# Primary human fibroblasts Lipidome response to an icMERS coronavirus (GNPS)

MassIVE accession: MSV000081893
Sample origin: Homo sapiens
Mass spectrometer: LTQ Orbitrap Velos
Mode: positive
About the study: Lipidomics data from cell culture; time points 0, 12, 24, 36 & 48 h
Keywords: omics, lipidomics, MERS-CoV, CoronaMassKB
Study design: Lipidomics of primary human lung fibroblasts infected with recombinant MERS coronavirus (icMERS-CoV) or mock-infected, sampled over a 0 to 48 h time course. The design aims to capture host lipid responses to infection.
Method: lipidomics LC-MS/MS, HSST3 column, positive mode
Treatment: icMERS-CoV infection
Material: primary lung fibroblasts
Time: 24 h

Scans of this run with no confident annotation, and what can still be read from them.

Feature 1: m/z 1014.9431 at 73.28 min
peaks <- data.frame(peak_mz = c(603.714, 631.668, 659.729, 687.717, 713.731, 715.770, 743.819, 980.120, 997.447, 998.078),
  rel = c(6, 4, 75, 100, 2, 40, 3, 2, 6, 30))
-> Ion formula probably C65H124NO6+. A better scan would help confirm this.

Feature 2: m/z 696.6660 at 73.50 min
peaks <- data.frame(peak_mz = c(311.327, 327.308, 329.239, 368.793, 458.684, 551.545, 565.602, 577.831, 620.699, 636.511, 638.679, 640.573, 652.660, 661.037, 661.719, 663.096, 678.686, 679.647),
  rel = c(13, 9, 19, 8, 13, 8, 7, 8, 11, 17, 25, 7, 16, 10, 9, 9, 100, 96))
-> C47H86NO2+; most likely C47H82O2 as [M+NH4]+. No structure assigned.

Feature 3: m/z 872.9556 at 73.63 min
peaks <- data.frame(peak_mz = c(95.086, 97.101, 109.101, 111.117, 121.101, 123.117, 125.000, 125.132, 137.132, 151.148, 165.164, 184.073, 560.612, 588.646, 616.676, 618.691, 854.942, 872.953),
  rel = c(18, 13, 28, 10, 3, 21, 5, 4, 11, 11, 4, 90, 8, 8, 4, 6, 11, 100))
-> Neutral losses: H2O to 854.942. Low-mass fragments fit 151.148 C11H19+, 137.132 C10H17+, 123.117 C9H15+, 111.117 C8H15+, 109.101 C8H13+, 97.101 C7H13+, 95.086 C7H11+. Formula: undetermined. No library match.

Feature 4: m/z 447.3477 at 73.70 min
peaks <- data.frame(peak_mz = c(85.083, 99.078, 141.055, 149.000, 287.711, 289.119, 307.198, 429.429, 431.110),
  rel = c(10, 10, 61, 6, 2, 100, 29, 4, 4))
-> Ion formula probably C28H47O4+. A better scan would help confirm this. Much of the strong signal is not assigned to this ion.

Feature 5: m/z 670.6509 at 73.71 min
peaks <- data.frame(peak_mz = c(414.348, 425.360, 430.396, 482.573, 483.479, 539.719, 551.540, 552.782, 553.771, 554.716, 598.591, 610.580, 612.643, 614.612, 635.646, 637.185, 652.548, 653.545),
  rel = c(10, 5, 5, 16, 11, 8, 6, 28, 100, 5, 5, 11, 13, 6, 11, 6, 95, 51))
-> Ion formula probably C45H84NO2+. A better scan would help confirm this.

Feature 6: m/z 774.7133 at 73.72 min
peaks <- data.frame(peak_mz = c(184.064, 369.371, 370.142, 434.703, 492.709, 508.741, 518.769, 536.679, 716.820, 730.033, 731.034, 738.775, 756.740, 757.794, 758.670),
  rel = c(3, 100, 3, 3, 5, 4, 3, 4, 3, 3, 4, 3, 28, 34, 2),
  annotation = c(NA, "C24H49O2+", NA, NA, NA, NA, NA, NA, NA, NA, NA, NA, NA, NA, NA))
-> Ion formula probably C53H92NO2+.
Structure candidates for C53H88O2 [M+NH4]+, most likely first: 0.09 CCCCCC=CCC=CCC=CCC=CCCCCCCCC(=O)OC1CCC2(C)C(=CCC3C2CCC2(C)C(C(C)CCC(CC)C(C)C)CCC32)C1 | 0.91 none of these

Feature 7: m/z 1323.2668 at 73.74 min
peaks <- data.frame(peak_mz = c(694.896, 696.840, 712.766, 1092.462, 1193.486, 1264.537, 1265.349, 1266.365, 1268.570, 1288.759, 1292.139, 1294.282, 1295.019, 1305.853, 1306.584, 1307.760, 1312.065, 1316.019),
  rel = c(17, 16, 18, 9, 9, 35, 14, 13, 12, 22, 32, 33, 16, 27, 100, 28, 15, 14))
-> Ion formula probably C90H164NO4+. Another ion of the same compound would help confirm this. Much of the strong signal is not assigned to this ion.

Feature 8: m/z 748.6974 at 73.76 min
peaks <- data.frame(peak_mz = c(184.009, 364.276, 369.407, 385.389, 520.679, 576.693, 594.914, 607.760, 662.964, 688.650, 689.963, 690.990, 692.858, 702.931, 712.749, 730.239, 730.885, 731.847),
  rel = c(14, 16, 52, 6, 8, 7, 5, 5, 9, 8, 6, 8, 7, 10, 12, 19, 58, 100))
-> Ion formula probably C51H90NO2+.

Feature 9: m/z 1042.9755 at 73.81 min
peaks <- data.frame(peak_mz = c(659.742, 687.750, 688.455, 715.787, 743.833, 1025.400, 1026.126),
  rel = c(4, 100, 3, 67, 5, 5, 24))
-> Ion formula probably C67H128NO6+. A better scan would help confirm this.

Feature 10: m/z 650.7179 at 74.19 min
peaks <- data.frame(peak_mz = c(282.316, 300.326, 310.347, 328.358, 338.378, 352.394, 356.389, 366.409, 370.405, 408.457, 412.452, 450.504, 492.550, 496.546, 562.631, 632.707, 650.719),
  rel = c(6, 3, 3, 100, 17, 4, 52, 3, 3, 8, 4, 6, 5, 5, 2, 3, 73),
  annotation = c("C19H40N+", NA, NA, "C21H46NO+", "C23H48N+", NA, "C23H50NO+", NA, NA, "C28H58N+", NA, "C31H64N+", "C34H70N+", "C33H70NO+", NA, NA, "precursor"))
-> Ion formula probably C44H92NO+.

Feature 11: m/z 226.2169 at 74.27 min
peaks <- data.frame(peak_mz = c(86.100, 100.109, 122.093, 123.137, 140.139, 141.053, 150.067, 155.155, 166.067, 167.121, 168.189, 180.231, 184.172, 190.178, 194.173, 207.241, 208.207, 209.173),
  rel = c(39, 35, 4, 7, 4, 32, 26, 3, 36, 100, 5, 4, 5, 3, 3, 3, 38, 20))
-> Ion formula probably C14H28NO+. Much of the strong signal is not assigned to this ion.

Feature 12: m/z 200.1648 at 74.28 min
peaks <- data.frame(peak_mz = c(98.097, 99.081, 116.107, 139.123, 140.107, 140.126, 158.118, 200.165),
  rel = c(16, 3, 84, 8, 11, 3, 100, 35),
  annotation = c("C6H12N+", NA, "C6H14NO+", NA, "C8H14NO+", NA, "C8H16NO2+", "precursor"))
-> C11H22NO2+; most likely C11H21NO2 as [M+H]+. No structure assigned.

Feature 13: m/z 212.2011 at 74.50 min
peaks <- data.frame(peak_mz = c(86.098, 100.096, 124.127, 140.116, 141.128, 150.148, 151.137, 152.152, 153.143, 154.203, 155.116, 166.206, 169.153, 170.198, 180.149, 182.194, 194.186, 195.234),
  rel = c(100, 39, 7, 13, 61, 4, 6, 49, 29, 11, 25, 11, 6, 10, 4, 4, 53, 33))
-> Ion formula probably C13H26NO+. Much of the strong signal is not assigned to this ion.

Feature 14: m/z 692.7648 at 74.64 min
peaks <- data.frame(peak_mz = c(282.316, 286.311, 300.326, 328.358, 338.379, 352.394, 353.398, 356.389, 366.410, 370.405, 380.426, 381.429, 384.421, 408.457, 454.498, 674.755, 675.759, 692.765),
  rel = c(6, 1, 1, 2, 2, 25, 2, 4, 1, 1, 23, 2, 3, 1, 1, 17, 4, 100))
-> Likely inorganic or metal-containing ion. A better scan would help confirm this.

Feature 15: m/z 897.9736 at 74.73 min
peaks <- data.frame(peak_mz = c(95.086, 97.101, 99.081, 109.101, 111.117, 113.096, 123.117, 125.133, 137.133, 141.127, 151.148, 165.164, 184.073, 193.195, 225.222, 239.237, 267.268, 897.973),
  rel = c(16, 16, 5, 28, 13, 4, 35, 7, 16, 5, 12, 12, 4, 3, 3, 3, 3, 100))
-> Low-mass fragments fit 165.164 C12H21+, 151.148 C11H19+, 137.133 C10H17+, 125.133 C9H17+, 123.117 C9H15+, 111.117 C8H15+, 109.101 C8H13+, 97.101 C7H13+, 95.086 C7H11+. Formula: undetermined. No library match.

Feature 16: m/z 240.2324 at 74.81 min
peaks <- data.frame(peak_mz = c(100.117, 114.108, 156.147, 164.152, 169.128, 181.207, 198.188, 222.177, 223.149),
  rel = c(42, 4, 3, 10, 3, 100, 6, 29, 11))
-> Ion formula probably C15H30NO+. Much of the strong signal is not assigned to this ion.

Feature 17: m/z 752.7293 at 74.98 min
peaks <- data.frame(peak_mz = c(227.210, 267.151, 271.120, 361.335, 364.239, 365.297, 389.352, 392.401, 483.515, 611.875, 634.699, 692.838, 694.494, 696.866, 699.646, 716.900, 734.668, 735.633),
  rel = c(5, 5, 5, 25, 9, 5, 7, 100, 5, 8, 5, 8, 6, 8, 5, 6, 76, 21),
  annotation = c(NA, NA, NA, "C24H43NO+•", NA, NA, NA, NA, "C32H67O2+", NA, NA, NA, NA, NA, NA, NA, NA, NA))
-> Ion formula probably C51H94NO2+.

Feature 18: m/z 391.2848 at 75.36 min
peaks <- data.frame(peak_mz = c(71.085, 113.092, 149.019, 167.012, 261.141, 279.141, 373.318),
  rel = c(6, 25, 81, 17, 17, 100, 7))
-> Ion formula probably C24H39O4+. A better scan would help confirm this. Much of the strong signal is not assigned to this ion.

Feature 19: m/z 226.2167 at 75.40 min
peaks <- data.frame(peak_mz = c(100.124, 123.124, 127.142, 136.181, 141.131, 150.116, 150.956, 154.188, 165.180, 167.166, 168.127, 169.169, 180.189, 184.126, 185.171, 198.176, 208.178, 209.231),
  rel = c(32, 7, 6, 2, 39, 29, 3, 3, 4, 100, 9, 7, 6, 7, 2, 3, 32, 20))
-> Ion formula probably C14H28NO+.

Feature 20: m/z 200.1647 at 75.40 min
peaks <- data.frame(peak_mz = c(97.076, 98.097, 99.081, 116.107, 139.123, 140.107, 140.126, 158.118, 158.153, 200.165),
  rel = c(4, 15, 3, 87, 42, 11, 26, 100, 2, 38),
  annotation = c(NA, "C6H12N+", NA, "C6H14NO+", NA, "C8H14NO+", NA, "C8H16NO2+", NA, "precursor"))
-> C11H22NO2+; most likely C11H21NO2 as [M+H]+. No structure assigned.

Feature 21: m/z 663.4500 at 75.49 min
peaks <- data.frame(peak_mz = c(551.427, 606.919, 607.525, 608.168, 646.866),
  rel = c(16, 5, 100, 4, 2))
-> Composition C42H64O4P+; not identified further. A better scan would help confirm this. Much of the strong signal is not assigned to this ion.

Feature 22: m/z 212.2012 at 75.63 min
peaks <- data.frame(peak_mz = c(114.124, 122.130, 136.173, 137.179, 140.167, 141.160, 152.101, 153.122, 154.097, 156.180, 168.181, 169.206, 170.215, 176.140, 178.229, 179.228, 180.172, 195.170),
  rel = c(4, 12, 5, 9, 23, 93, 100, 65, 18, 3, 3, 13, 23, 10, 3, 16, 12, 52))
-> Ion formula probably C13H26NO+. Much of the strong signal is not assigned to this ion.

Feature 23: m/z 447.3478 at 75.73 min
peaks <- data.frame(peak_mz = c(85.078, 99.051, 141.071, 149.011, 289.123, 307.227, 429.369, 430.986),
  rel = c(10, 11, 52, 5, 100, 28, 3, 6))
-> C28H47O4+; most likely C28H46O4 as [M+H]+. No structure assigned. Much of the strong signal is not assigned to this ion.

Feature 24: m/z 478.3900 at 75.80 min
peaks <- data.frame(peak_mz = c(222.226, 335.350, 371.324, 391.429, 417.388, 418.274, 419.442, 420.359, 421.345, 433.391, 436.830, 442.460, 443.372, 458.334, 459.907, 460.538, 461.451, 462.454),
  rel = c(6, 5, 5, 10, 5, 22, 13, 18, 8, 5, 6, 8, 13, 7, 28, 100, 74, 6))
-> Ion formula probably C29H52NO4+. A better scan would help confirm this. Much of the strong signal is not assigned to this ion.

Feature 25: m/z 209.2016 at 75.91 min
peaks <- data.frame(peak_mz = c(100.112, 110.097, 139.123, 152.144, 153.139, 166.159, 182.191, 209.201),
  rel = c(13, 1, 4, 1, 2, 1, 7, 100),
  annotation = c("C6H14N+", "C7H12N+", "C8H15N2+", "C10H18N+", "C9H17N2+", "C11H20N+", "C12H24N+", "precursor"))
-> C13H25N2+; most likely C13H24N2 as [M+H]+. No structure assigned.
